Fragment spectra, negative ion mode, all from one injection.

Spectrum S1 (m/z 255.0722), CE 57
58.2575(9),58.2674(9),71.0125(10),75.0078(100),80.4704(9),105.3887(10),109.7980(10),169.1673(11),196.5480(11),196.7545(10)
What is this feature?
Ion formula probably C8H15O9-. RT = 119 s.
Fragment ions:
75.0078 C2H3O3-
71.0125 C3H3O2-

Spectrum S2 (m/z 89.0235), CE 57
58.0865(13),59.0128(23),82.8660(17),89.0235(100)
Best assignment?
Ion formula probably C3H5O3-. RT = 118 s

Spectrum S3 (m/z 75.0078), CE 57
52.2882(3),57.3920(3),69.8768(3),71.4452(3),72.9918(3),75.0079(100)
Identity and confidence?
Composition C2H3O3-; not identified further. A better scan would help confirm this. RT = 118 s

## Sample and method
Instrument: Thermo Q Exactive HF hybrid Orbitrap
Study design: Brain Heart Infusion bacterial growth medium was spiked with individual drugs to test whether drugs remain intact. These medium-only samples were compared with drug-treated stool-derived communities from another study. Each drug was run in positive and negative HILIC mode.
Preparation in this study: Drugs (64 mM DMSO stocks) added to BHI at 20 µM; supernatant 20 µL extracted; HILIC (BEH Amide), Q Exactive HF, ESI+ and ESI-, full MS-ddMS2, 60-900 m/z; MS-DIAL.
Medium: Brain Heart Infusion
Run type: medium control
Material: bacterial growth medium
Dose: 20 µM
Dataset: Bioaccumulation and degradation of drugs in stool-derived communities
